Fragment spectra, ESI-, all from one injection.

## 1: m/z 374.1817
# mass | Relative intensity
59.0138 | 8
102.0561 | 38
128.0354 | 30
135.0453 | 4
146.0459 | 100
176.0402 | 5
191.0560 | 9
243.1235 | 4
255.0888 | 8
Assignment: C17H28NO8-; most likely C17H29NO8 as [M-H]-. No structure assigned. (p = 0.81). CE 27.5.
Peaks: 255.0888: C12H15O6-; 191.0560: C7H11O6-; 146.0459: C5H8NO4-; 135.0453: C8H7O2-; 128.0354: C5H6NO3-; 102.0561: C4H8NO2-; 59.0138: C2H3O2-

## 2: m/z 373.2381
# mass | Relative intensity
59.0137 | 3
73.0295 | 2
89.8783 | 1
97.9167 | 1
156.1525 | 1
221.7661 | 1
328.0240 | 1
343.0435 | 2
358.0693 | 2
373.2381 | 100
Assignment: C23H33O4-; most likely C23H34O4 as [M-H]-. No structure assigned. CE 27.5.

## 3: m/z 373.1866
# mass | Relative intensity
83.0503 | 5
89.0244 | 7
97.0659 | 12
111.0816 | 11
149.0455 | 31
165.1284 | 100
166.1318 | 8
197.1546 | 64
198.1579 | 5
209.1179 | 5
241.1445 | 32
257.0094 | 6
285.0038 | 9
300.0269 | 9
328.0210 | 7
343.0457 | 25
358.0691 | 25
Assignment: C18H29O8-; most likely C18H30O8 as [M-H]-. No structure assigned. (p = 0.89). CE 27.5.
Peaks: 241.1445: C13H21O4-; 197.1546: C12H21O2-; 165.1284: C11H17O-; 149.0455: C5H9O5-; 111.0816: C7H11O-; 97.0659: C6H9O-; 89.0244: C3H5O3-; 83.0503: C5H7O-

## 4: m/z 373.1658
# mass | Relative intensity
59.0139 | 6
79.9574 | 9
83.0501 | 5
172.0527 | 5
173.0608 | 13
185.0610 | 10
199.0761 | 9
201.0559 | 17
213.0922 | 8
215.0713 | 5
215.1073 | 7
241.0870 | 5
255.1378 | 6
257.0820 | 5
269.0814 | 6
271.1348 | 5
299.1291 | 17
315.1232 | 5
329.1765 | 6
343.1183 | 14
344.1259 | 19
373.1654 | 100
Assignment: Composition C21H25O6-; not identified further. (p = 0.99). CE 27.5.
Peaks: 373.1654: precursor; 329.1765: C20H25O4-; 299.1291: C18H19O4-; 271.1348: C17H19O3-; 257.0820: C15H13O4-; 241.0870: C15H13O3-; 215.0713: C13H11O3-; 213.0922: C14H13O2-; 201.0559: C12H9O3-; 199.0761: C13H11O2-; 185.0610: C12H9O2-; 173.0608: C11H9O2-; 172.0527: C11H8O2-•; 83.0501: C5H7O-; 59.0139: C2H3O2-

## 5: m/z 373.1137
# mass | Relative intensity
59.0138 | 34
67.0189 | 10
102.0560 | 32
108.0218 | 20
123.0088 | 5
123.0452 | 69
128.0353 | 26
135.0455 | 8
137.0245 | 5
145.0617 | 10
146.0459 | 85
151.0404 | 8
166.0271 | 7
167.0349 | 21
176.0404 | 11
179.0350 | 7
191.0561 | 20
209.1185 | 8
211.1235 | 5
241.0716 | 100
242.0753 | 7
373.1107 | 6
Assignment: Best ion formula, uncertain: C16H21O10-. (p = 0.59). CE 27.5.
Peaks: 241.0716: C11H13O6-; 209.1185: C12H17O3-; 191.0561: C7H11O6-; 179.0350: C9H7O4-; 167.0349: C8H7O4-; 151.0404: C8H7O3-; 137.0245: C7H5O3-; 135.0455: C8H7O2-; 123.0452: C7H7O2-; 108.0218: C6H4O2-•; 67.0189: C4H3O-; 59.0138: C2H3O2-

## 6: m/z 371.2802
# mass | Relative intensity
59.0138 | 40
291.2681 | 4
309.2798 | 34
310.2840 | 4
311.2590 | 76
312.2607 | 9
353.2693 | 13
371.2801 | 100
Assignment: Composition C21H39O5-; not identified further. CE 27.5.

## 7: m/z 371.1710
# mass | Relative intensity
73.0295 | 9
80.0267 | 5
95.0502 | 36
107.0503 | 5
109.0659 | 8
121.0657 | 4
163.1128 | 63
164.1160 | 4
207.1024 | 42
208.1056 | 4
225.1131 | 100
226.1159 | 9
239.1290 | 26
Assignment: C18H27O8-; most likely C18H28O8 as [M-H]-. No structure assigned. (p = 0.79). CE 27.5.
Peaks: 239.1290: C13H19O4-; 225.1131: C12H17O4-; 207.1024: C12H15O3-; 163.1128: C11H15O-; 121.0657: C8H9O-; 109.0659: C7H9O-; 107.0503: C7H7O-; 95.0502: C6H7O-; 73.0295: C3H5O2-

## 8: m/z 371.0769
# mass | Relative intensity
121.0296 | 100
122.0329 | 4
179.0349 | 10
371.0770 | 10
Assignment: C19H15O8-; most likely C19H16O8 as [M-H]-. No structure assigned. (p = 0.85). CE 27.5.
Peaks: 371.0770: precursor; 179.0349: C9H7O4-; 121.0296: C7H5O2-

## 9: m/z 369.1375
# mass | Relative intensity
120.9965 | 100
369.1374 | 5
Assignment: Best ion formula, uncertain: C18H25O6S-. (p = 0.85). CE 27.5.
Peaks: 369.1374: precursor; 120.9965: C3H5O3S-

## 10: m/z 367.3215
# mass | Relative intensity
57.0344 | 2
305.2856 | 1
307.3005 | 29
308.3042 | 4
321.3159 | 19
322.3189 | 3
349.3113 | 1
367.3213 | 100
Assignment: Best ion formula, uncertain: C23H43O3-. CE 27.5.

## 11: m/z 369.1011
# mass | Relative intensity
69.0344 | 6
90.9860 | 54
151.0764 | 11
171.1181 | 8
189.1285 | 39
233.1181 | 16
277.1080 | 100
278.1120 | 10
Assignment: Low-mass fragments fit 171.1181 C13H15-, 69.0344 C4H5O-. No formula scored well. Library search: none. CE 27.5.

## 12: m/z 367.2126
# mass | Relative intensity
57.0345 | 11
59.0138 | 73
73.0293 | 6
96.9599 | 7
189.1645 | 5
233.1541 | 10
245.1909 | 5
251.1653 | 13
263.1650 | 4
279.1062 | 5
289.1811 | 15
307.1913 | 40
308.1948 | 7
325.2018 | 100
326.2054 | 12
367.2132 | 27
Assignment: Composition C20H31O6-; not identified further. CE 27.5.

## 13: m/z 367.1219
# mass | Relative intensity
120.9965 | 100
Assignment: Ranked ion formulas (unconfirmed): C18H23O6S-, score 0.58; C20H20N2O3P-, score 0.42. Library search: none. CE 27.5.

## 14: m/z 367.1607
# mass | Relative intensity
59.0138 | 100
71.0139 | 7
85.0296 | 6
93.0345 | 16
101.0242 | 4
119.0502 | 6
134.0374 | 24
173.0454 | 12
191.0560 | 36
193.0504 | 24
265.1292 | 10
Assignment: Best ion formula, uncertain: C15H27O10-. (p = 0.51). CE 27.5.
Peaks: 265.1292: C11H21O7-; 193.0504: C10H9O4-; 191.0560: C7H11O6-; 173.0454: C7H9O5-; 134.0374: C8H6O2-•; 119.0502: C8H7O-; 101.0242: C4H5O3-; 93.0345: C6H5O-; 85.0296: C4H5O2-; 71.0139: C3H3O2-; 59.0138: C2H3O2-

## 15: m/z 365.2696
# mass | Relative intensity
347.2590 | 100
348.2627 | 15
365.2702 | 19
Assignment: Composition C22H37O4-; not identified further. CE 27.5.

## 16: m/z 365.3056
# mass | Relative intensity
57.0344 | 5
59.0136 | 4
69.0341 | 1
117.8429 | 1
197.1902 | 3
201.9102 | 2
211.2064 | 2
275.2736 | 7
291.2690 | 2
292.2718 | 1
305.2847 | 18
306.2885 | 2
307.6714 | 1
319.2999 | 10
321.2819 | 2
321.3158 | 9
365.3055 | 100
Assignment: Losses from the precursor: CO2 to 321.3158, CH2O2 to 319.2999, C2H4O2 to 305.2847. Low-mass fragments fit 59.0136 C2H3O2-, 57.0344 C3H5O-. No formula scored well. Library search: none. CE 27.5.

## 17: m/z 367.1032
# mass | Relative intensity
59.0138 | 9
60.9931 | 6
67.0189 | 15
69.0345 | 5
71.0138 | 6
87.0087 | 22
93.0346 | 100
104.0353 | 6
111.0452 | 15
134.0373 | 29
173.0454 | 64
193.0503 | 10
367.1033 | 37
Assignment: Likely 3-O-Feruloylquinic acid, COc1cc(C=CC(=O)OC2CC(O)(C(=O)O)CC(O)C2O)ccc1O or a close isomer (C17H20O9, [M-H]-). Likely class: Organooxygen compounds. (p = 0.90). CE 27.5.
Peaks: 367.1033: precursor; 193.0503: C10H9O4-; 173.0454: C7H9O5-; 134.0373: C8H6O2-•; 111.0452: C6H7O2-; 93.0346: C6H5O-; 87.0087: C3H3O3-; 71.0138: C3H3O2-; 69.0345: C4H5O-; 67.0189: C4H3O-; 60.9931: CHO3-; 59.0138: C2H3O2-
Candidates for C17H20O9 [M-H]-, with the chance of each: 4-Feruloylquinic acid, COc1cc(C=CC(=O)OC2C(O)CC(O)(C(=O)O)CC2O)ccc1O, p=20%; 3-O-Feruloylquinic acid, COc1cc(C=CC(=O)OC2CC(O)(C(=O)O)CC(O)C2O)ccc1O, p=10%; COc1ccc(C=CC(=O)OC2C(O)CC(O)(C(=O)O)CC2O)cc1O, p=10%; none of these, p=60%

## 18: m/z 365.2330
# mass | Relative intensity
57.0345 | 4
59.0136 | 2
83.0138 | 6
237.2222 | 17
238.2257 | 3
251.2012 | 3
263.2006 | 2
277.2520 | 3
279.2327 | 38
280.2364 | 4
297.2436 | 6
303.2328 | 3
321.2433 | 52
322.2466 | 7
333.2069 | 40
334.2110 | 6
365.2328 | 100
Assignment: Best ion formula, uncertain: C21H33O5-. CE 27.5.

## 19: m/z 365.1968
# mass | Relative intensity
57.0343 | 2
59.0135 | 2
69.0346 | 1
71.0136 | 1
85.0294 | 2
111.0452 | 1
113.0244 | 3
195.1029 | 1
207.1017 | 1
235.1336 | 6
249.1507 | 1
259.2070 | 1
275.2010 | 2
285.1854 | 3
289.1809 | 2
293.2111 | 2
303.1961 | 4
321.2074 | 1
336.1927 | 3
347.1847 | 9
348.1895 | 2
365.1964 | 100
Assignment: Best ion formula, uncertain: C20H29O6-. CE 27.5.

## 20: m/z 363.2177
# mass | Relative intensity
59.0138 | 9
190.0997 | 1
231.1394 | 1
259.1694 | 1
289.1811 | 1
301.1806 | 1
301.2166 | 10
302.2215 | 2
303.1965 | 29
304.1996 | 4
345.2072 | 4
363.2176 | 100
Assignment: Composition C21H31O5-; not identified further. CE 27.5.

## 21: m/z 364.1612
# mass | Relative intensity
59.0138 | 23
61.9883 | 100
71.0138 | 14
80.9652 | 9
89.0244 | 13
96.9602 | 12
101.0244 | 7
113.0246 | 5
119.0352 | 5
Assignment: Best ion formula, uncertain: C15H26NO9-. (p = 0.90). CE 27.5.
Peaks: 119.0352: C4H7O4-; 113.0246: C5H5O3-; 101.0244: C4H5O3-; 89.0244: C3H5O3-; 71.0138: C3H3O2-; 59.0138: C2H3O2-

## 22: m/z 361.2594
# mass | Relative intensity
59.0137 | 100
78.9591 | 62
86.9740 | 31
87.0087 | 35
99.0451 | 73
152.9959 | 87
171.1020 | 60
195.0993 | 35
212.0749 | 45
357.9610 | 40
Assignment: Best ion formula, uncertain: C19H37O6-. CE 27.5.

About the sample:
Organism listed for the study: Helianthus annuus
MS platform: Q Exactive
Study: Reference metabolome of Helianthus annuus, several tissues, redundant spectra removed
